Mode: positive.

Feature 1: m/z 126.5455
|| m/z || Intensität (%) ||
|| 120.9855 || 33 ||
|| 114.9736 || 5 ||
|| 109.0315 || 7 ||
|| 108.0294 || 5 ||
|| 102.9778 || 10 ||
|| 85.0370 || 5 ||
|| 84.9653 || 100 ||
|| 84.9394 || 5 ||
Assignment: Likely inorganic or metal-containing ion. Retention time: 44 s.

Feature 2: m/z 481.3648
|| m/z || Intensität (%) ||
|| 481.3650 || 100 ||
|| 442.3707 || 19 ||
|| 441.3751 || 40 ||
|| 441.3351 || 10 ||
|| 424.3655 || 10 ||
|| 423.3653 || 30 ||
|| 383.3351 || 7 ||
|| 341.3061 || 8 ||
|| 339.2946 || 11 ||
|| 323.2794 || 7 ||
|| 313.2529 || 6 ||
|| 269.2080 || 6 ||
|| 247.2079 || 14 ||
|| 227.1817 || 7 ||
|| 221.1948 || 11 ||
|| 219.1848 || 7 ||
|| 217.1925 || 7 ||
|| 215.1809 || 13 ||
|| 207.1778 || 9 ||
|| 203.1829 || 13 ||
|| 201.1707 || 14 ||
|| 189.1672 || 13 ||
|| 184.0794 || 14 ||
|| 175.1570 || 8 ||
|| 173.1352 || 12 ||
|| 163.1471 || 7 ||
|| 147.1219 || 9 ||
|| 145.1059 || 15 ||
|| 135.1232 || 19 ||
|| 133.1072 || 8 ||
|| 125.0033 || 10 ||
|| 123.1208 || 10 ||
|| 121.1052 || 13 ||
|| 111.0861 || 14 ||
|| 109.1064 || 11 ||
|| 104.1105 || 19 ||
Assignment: Composition C30H50NaO3+; not identified further. This scan alone may not settle the call. Retention time: 390 s.

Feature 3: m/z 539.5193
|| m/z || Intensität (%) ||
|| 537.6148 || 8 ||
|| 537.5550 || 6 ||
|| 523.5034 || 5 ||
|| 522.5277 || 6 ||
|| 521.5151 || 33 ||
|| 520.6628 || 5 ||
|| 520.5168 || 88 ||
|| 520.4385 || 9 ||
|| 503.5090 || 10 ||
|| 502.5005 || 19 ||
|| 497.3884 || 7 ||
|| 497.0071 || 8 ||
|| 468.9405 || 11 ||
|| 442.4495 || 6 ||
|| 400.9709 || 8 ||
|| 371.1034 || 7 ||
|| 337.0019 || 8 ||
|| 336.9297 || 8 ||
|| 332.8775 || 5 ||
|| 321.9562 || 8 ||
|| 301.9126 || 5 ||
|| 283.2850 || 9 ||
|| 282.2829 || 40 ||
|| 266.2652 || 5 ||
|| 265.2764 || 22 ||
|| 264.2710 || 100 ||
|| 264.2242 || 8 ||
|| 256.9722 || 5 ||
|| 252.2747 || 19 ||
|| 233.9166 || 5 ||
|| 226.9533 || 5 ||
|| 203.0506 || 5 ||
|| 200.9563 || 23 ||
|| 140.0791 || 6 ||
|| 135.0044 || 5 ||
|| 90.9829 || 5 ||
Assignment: Ion formula probably C34H68NO3+. What was isolated is the M+1 isotope of that ion. Retention time: 587 s.

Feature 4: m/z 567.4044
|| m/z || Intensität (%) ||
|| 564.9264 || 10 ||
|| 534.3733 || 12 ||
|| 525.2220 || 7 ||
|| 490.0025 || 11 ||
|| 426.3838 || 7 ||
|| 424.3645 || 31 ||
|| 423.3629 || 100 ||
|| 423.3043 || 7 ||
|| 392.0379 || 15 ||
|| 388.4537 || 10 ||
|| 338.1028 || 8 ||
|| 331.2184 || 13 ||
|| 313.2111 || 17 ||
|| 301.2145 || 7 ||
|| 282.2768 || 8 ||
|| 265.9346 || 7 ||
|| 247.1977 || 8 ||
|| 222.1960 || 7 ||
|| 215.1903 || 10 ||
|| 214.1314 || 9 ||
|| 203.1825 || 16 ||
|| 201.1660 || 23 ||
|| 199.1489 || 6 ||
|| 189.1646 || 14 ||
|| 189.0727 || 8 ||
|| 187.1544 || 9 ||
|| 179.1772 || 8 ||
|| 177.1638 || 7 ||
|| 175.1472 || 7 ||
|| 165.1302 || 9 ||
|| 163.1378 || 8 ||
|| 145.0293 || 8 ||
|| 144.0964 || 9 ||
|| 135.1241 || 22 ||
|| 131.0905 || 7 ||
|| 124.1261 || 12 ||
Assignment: Ion formula probably C36H55O5+. This scan alone may not settle the call. Some main peaks are unassigned, so the spectrum may be mixed. Retention time: 416 s.

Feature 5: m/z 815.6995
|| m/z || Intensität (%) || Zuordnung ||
|| 815.7032 || 18 || precursor ||
|| 813.6898 || 12 ||  ||
|| 552.5451 || 8 ||  ||
|| 527.2059 || 4 ||  ||
|| 184.0756 || 100 || C12H10NO+ ||
|| 125.0017 || 7 ||  ||
Assignment: C47H96N2O6P+; most likely C47H95N2O6P as [M+H]+. No structure assigned. Likely class: Sphingolipids. Retention time: 402 s.

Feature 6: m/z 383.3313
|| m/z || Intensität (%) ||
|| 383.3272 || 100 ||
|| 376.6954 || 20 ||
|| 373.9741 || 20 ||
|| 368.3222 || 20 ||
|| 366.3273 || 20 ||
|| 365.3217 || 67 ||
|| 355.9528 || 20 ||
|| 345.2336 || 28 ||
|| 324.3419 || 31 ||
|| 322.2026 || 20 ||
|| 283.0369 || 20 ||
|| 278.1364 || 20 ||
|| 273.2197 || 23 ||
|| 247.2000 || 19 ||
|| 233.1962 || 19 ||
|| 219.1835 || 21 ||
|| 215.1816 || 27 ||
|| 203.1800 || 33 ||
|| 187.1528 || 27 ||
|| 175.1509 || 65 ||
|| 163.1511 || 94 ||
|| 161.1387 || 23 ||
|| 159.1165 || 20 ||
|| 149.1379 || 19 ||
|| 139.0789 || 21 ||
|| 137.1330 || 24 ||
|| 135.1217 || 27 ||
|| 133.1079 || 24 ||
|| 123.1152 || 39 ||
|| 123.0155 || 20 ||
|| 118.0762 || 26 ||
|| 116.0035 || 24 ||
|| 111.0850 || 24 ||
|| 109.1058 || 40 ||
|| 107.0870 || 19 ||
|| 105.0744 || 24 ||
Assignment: Precursor loses H2O to 365.3217. Retention time: 390 s.

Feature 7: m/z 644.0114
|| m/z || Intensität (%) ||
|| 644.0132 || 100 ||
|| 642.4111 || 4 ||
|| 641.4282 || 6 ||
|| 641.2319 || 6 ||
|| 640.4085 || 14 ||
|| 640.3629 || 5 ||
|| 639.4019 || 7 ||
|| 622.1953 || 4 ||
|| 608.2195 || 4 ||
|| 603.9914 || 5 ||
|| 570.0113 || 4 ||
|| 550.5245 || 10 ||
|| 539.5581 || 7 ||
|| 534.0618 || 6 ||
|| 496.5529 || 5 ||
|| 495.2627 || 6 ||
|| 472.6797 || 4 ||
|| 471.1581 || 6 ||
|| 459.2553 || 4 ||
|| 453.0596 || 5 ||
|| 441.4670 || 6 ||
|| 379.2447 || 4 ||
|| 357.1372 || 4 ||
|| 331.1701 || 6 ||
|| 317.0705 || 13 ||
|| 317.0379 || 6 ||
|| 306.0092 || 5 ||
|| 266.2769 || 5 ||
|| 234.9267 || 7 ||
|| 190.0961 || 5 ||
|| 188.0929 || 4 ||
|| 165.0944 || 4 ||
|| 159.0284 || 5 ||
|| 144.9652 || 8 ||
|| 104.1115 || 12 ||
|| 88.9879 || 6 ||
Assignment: Precursor loses C2H2O3 to 570.0113. Retention time: 374 s.

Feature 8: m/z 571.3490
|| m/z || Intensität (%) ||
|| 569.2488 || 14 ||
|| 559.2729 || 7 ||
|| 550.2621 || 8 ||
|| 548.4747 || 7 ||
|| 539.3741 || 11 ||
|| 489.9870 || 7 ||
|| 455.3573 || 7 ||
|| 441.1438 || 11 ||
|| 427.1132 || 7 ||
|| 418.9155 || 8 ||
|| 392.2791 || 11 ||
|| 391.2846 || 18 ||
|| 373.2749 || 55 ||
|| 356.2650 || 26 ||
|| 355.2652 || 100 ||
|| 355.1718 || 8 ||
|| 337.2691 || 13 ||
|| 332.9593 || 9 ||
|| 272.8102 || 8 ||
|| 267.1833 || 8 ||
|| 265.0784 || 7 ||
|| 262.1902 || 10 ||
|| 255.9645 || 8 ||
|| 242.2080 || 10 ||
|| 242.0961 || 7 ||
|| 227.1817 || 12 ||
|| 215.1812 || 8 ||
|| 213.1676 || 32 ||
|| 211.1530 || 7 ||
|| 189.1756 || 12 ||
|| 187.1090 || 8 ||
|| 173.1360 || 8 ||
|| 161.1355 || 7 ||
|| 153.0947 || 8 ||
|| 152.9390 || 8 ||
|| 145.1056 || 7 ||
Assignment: C30H51O10+; most likely C30H50O10 as [M+H]+. No structure assigned. Some main peaks are unassigned, so the spectrum may be mixed. Retention time: 214 s.

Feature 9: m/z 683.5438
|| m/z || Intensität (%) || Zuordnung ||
|| 613.0959 || 4 ||  ||
|| 539.5287 || 8 ||  ||
|| 539.5051 || 6 || C34H67O4+ ||
|| 537.1223 || 4 ||  ||
|| 515.8826 || 6 ||  ||
|| 515.4068 || 13 ||  ||
|| 509.4891 || 7 || C33H65O3+ ||
|| 506.3508 || 5 ||  ||
|| 499.2266 || 6 ||  ||
|| 498.9333 || 5 ||  ||
|| 437.2477 || 4 ||  ||
|| 355.2689 || 4 ||  ||
|| 355.1910 || 4 ||  ||
|| 354.2757 || 16 ||  ||
|| 353.2673 || 100 ||  ||
|| 351.2876 || 4 ||  ||
|| 351.2579 || 4 ||  ||
|| 350.8413 || 4 ||  ||
|| 350.2570 || 5 ||  ||
|| 319.0274 || 5 ||  ||
|| 314.2147 || 6 ||  ||
|| 312.2899 || 4 ||  ||
|| 307.1060 || 5 ||  ||
|| 262.1319 || 5 ||  ||
|| 177.0005 || 4 || C3H6NaO7+ ||
|| 170.9631 || 5 ||  ||
|| 138.0585 || 6 ||  ||
|| 111.1236 || 7 ||  ||
Assignment: Composition C38H76NaO8+; not identified further. This scan alone may not settle the call. Retention time: 417 s.

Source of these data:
Organism or sample type: Homo sapiens
Instrument: impact
Sample metadata: extract: ethanol-water (9:1); material: feces; time: day 12; method: C18 reverse phase, ESI positive, Maxis Impact HD; clinical group: healthy
Data set: Malawi Legume Study
Tags: Stool, metabolomics
